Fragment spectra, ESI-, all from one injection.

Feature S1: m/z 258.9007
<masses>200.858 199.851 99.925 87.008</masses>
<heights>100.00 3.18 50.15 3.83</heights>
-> Reads as inorganic or metal-containing ion. (p = 0.80). Elutes at 12.6 min. Collision energy 30.

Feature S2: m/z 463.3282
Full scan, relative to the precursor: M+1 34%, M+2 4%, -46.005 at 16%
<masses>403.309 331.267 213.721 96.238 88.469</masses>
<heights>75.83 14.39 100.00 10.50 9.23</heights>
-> Best ion formula, uncertain: C24H47O8-. This scan alone may not settle the call. Much of the strong signal is not assigned to this ion. Elutes at 12.5 min. Collision energy 30.

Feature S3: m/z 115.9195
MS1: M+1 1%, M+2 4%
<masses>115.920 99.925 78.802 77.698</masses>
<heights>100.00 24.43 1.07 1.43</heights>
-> Reads as inorganic or metal-containing ion. This scan alone may not settle the call. (p = 0.78). Elutes at 12.6 min. Collision energy 30.

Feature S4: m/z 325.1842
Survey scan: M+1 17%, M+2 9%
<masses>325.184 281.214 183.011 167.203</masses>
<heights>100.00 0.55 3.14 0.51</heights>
<assignment>"C18H29O3S- precursor" "" "C8H7O3S-" ""</assignment>
-> C18H29O3S-; most likely C18H30O3S as [M-H]-. No structure assigned. Class: Benzene and substituted derivatives. This scan alone may not settle the call. (p = 0.93). Elutes at 12.4 min. Collision energy 30.
Chance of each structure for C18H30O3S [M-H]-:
4-dodecan-3-ylbenzenesulfonic acid, CCCCCCCCCC(CC)c1ccc(S(=O)(=O)O)cc1, p=16%
4-dodecan-6-ylbenzenesulfonic acid, CCCCCCC(CCCCC)c1ccc(S(=O)(=O)O)cc1, p=11%
4-dodecan-2-ylbenzenesulfonic acid, CCCCCCCCCCC(C)c1ccc(S(=O)(=O)O)cc1, p=6%
Dodecylbenzenesulfonic acid, CCCCCCCCCCCCc1ccc(S(=O)(=O)O)cc1, p=5%
not listed, p=62%

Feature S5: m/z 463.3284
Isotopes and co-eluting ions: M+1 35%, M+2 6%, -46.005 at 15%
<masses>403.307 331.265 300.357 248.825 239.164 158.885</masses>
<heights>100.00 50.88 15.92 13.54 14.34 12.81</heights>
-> Best ion formula, uncertain: C24H47O8-. Elutes at 12.5 min. Collision energy 30.

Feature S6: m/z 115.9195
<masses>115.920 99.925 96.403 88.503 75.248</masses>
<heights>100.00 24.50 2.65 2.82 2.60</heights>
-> Reads as inorganic or metal-containing ion. This scan alone may not settle the call. (p = 0.78). Elutes at 12.3 min. Collision energy 30.

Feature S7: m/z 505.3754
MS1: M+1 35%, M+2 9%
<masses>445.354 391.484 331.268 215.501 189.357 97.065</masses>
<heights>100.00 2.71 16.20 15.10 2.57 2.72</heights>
<assignment>"C25H49O6- (C2H4O2 lost)" "" "" "" "" ""</assignment>
-> Composition C27H53O8-; not identified further. This scan alone may not settle the call. (p = 0.91). Elutes at 12.2 min. Collision energy 30.

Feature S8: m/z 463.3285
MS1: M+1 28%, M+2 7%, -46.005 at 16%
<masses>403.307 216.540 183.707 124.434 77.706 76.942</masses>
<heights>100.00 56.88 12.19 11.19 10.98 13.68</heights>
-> Composition C24H47O8-; not identified further. This scan alone may not settle the call. Much of the strong signal is not assigned to this ion. Elutes at 12.6 min. Collision energy 30.

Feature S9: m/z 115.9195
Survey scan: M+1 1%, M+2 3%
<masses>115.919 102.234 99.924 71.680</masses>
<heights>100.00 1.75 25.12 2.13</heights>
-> Reads as inorganic or metal-containing ion. This scan alone may not settle the call. (p = 0.78). Elutes at 12.5 min. Collision energy 30.

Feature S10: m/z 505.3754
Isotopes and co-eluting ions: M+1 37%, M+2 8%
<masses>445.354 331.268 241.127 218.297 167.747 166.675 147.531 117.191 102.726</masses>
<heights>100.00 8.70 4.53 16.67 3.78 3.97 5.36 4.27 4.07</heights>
<assignment>"C25H49O6- (C2H4O2 lost)" "" "" "" "" "" "" "" ""</assignment>
-> Best ion formula, uncertain: C27H53O8-. (p = 0.90). Elutes at 12.4 min. Collision energy 30.

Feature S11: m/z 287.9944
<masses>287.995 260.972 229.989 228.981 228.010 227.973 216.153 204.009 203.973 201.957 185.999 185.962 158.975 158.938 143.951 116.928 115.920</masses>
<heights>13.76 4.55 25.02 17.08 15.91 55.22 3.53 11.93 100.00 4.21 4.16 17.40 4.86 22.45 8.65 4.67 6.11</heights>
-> Reads as inorganic or metal-containing ion. (p = 0.80) The spectrum may be mixed. Elutes at 12.6 min. Collision energy 30.

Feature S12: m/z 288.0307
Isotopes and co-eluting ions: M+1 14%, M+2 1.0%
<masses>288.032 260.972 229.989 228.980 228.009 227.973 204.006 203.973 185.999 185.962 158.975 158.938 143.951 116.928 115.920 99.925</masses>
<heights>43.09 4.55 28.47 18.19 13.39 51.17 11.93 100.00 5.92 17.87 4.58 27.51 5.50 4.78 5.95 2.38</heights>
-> Reads as inorganic or metal-containing ion. (p = 0.80). Elutes at 12.7 min. Collision energy 30.

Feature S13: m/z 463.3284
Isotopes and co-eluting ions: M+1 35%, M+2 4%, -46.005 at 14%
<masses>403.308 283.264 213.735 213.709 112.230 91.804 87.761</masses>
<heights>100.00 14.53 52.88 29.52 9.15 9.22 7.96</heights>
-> Composition C24H47O8-; not identified further. This scan alone may not settle the call. Elutes at 12.6 min. Collision energy 30.

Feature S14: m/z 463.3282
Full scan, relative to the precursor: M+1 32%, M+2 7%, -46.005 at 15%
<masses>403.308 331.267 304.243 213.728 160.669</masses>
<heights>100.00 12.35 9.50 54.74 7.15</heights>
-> Best ion formula, uncertain: C24H47O8-. Elutes at 12.4 min. Collision energy 30.

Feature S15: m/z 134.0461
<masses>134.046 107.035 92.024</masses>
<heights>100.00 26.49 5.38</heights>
<assignment>"C4H8NO4- precursor" "C3H7O4- (HCN lost)" ""</assignment>
-> Composition C4H8NO4-; not identified further. This scan alone may not settle the call. (p = 0.92). Elutes at 12.4 min. Collision energy 30.

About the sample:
Organism: Homo sapiens
Instrument: Thermo Q Exactive HF hybrid Orbitrap
Preparation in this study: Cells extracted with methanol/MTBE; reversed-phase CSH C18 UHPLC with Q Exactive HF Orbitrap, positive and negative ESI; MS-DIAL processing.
Method: reversed phase C18, negative mode
Treatment: fatty acid supplementation
Genotype: HADHA mutant
Mass range: lowmz
Material: iPSC-derived cardiomyocytes
Time: 12 days
Study: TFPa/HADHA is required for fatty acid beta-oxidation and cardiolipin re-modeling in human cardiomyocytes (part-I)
